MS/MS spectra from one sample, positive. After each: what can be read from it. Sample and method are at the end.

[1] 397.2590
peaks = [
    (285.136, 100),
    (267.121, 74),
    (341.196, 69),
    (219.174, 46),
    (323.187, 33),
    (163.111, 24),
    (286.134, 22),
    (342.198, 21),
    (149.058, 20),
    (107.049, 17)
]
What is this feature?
Tentative composition C22H37O6+. This scan alone may not settle the call. It comes off at 5.8 min.

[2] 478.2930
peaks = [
    (478.295, 100, "precursor"),
    (337.275, 68, "C21H37O3+"),
    (460.286, 30),
    (104.106, 26, "C5H14NO+"),
    (184.072, 19),
    (306.279, 14, "C20H36NO+"),
    (338.279, 13),
    (461.281, 6),
    (216.067, 5),
    (245.227, 5, "C18H29+")
]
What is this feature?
Ion formula C23H45NO7P+; adduct and structure open. This scan alone may not settle the call. Confidence 0.95. It comes off at 6.8 min.

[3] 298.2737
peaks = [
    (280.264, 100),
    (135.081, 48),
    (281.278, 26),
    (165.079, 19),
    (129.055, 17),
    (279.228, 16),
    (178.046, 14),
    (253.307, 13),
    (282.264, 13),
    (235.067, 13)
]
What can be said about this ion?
Tentative composition C18H36NO2+. Much of the strong signal is not assigned to this ion. It comes off at 6.0 min.

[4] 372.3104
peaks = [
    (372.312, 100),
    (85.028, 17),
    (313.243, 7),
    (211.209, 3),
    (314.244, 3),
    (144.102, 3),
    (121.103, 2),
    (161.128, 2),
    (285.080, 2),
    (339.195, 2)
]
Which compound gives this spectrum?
Ion formula C21H42NO4+; adduct and structure open. It comes off at 6.7 min.

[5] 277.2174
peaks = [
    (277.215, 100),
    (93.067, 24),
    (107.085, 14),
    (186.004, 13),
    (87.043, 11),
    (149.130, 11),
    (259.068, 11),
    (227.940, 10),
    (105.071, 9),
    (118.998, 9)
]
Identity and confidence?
Tentative composition C18H29O2+. This scan alone may not settle the call. It comes off at 6.7 min.

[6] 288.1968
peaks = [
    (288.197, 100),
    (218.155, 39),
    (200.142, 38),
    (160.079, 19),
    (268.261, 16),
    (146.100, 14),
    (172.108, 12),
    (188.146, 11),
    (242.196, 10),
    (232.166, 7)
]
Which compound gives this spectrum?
Tentative composition C18H26NO2+. It comes off at 6.1 min.

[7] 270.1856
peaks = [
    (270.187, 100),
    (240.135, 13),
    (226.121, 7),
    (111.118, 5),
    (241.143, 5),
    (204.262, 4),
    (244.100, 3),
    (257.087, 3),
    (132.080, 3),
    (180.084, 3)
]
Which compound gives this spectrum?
Tentative composition C18H24NO+. It comes off at 6.5 min.

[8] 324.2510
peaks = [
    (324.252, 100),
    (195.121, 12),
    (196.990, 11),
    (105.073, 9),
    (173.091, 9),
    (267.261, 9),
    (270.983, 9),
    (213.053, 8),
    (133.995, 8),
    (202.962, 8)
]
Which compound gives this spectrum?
Ion formula C17H35NNaO3+; adduct and structure open. Another ion of the same compound would help confirm this. It comes off at 6.5 min.

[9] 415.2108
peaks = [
    (119.085, 100, "C9H11+"),
    (415.210, 27, "precursor"),
    (135.080, 14, "C9H11O+"),
    (120.088, 7),
    (128.063, 7),
    (331.211, 6),
    (149.024, 5, "C8H5O3+"),
    (257.008, 5),
    (357.931, 5),
    (133.067, 5)
]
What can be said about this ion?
Ion formula C24H31O6+; adduct and structure open. This scan alone may not settle the call. Confidence 0.95. It comes off at 6.0 min.

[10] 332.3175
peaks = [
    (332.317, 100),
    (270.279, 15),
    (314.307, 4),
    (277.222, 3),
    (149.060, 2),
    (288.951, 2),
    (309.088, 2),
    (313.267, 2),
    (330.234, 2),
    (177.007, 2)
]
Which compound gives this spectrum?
Tentative composition C19H42NO3+. This scan alone may not settle the call. It comes off at 5.9 min.

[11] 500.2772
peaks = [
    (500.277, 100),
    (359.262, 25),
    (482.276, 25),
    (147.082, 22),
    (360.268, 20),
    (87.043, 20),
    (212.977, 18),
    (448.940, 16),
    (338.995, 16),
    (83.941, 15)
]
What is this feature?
Tentative composition C25H43NO7P+. This scan alone may not settle the call. Much of the strong signal is not assigned to this ion. It comes off at 6.5 min.

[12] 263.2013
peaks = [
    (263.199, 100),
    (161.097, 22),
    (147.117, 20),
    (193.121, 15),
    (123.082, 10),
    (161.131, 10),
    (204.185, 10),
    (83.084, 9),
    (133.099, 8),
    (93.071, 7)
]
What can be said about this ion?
Ion formula C17H27O2+; adduct and structure open. It comes off at 6.4 min.

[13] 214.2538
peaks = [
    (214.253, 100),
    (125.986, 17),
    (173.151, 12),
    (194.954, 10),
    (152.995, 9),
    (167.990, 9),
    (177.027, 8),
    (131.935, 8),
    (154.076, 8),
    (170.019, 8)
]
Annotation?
Tentative composition C14H32N+. This scan alone may not settle the call. It comes off at 6.4 min.

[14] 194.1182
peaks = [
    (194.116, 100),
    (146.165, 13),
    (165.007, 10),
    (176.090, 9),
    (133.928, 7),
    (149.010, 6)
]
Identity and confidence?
Tentative composition C11H16NO2+. It comes off at 5.8 min.

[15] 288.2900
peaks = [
    (288.291, 100, "precursor"),
    (106.086, 11, "C4H12NO2+"),
    (85.102, 1),
    (215.944, 1),
    (255.176, 1),
    (233.040, 1),
    (182.963, 1),
    (276.006, 1),
    (241.042, 1),
    (264.011, 1)
]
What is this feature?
Ion formula C17H38NO2+; adduct and structure open. Confidence 1.00. It comes off at 5.4 min.
Structure candidates for C17H34O2 [M+NH4]+, most likely first: Methyl hexadecanoate, CCCCCCCCCCCCCCCC(=O)OC 0.30; FA 17:0, CCCCCCCCCCCCCCCCC(=O)O 0.06; none of these 0.64

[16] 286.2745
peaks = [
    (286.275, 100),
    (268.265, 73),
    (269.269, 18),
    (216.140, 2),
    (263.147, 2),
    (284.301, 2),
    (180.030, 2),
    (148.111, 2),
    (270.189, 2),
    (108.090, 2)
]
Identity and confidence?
Ion formula C17H36NO2+; adduct and structure open. This scan alone may not settle the call. It comes off at 5.9 min.

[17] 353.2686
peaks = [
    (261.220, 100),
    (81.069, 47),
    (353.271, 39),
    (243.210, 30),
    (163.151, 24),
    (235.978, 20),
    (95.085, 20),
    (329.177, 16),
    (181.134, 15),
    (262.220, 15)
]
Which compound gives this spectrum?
Tentatively the lipid MG 18:3 (C21H36O4, [M+H]+). Much of the strong signal is not assigned to this ion. It comes off at 6.7 min.

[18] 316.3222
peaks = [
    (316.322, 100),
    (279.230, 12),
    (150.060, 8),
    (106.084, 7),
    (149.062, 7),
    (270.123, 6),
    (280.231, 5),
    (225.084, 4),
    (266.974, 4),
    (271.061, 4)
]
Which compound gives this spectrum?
Tentative composition C19H42NO2+. It comes off at 6.2 min.

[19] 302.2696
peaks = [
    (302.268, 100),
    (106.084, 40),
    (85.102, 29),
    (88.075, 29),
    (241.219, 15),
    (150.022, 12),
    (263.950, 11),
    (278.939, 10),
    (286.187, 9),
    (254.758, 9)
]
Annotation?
Tentative composition C17H36NO3+. It comes off at 6.4 min.

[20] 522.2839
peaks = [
    (184.074, 100, "C5H15NO4P+"),
    (520.342, 42),
    (337.275, 30, "C21H37O3+"),
    (385.272, 23, "C18H42O6P+"),
    (498.501, 11),
    (507.498, 11),
    (522.282, 10, "precursor"),
    (338.278, 7),
    (350.271, 7),
    (417.236, 7)
]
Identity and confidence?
Tentatively the lipid LPS 18:2 (C24H44NO9P, [M+H]+). This scan alone may not settle the call. Confidence 0.69. It comes off at 6.8 min.

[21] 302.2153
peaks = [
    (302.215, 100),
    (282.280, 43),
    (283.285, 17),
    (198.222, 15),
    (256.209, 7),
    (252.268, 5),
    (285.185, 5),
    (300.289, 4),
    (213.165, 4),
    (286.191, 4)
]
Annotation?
Tentative composition C16H32NO2S+. This scan alone may not settle the call. It comes off at 6.6 min.

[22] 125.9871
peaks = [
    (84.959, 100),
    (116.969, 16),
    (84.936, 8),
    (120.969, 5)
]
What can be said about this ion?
Likely inorganic or metal-containing ion. Confidence 0.65. It comes off at 6.2 min.

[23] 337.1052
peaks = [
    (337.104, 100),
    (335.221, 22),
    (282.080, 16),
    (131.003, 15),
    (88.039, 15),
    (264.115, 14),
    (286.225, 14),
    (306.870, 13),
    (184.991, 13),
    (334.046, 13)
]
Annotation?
Low-mass fragments fit 88.039 C3H6NO2+. It comes off at 6.4 min.

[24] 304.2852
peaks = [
    (304.286, 100, "precursor"),
    (256.264, 16, "C16H34NO+ (loss of CH4O2)"),
    (257.266, 2),
    (122.082, 2),
    (286.275, 1, "C17H36NO2+ (loss of H2O)"),
    (118.089, 1),
    (242.251, 1)
]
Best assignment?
Tentatively N,N-bis(2-hydroxyethyl)tridecan-1-amine oxide, CCCCCCCCCCCCC[N+]([O-])(CCO)CCO or a related isomer (C17H37NO3, [M+H]+). Class: Organonitrogen compounds. Confidence 0.52. It comes off at 5.9 min.
Structure candidates for C17H37NO3 [M+H]+, most likely first: N,N-bis(2-hydroxyethyl)tridecan-1-amine oxide, CCCCCCCCCCCCC[N+]([O-])(CCO)CCO 0.40; none of these 0.60

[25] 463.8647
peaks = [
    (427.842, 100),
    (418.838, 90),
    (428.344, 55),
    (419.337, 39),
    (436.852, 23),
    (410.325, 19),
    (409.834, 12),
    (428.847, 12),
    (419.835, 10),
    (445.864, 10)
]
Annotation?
Losses from the precursor: HCN to 436.852, 2 H2O to 427.842, 3 H2O to 409.834. It comes off at 5.4 min.

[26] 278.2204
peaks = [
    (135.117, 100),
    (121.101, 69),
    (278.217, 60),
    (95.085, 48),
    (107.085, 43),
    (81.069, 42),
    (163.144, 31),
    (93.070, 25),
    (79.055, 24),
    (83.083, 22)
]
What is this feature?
Low-mass fragments fit 163.144 C7H19N2O2+, 121.101 C9H13+, 107.085 C8H11+, 95.085 C7H11+, 81.069 C6H9+. It comes off at 6.8 min.

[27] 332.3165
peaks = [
    (332.317, 100, "precursor"),
    (284.296, 15, "C18H38NO+ (loss of CH4O2)"),
    (122.081, 4, "C4H12NO3+"),
    (285.297, 3),
    (118.085, 2),
    (121.101, 1, "C9H13+"),
    (330.300, 1),
    (253.999, 1),
    (314.311, 1),
    (277.220, 1)
]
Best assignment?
Likely formula C19H41NO3 ([M+H]+, ion C19H42NO3+). Confidence 0.78. It comes off at 6.8 min.
Structure candidates for C19H41NO3 [M+H]+, most likely first: CCCCCCCCCCCCCCC[N+]([O-])(CCO)CCO (in silico) 0.20; none of these 0.80

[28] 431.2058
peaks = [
    (133.065, 100, "C9H9O+"),
    (297.134, 44, "C15H21O6+"),
    (429.285, 23),
    (279.125, 10),
    (298.132, 6),
    (389.832, 6),
    (134.059, 5),
    (309.209, 5),
    (133.110, 5),
    (221.047, 4)
]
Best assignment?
Tentative composition C24H31O7+. This scan alone may not settle the call. Confidence 0.68. It comes off at 5.7 min.

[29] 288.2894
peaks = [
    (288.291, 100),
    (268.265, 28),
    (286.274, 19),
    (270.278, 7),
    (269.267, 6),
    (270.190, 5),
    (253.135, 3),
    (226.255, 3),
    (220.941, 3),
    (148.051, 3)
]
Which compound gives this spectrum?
Ion formula C17H38NO2+; adduct and structure open. This scan alone may not settle the call. It comes off at 5.9 min.

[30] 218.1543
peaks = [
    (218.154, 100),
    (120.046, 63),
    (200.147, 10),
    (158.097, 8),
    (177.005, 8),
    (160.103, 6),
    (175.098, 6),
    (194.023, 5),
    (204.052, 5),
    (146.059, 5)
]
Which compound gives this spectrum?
Tentative composition C14H20NO+. It comes off at 5.8 min.

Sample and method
Organism or sample type: Mus musculus
Mass spectrometer: maXis
Preparation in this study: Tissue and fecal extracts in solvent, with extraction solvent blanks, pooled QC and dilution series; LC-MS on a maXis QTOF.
Run details: material: small intestine; treatment: Streptococcus with saline
Dataset: CalTech murine model autism study
Repository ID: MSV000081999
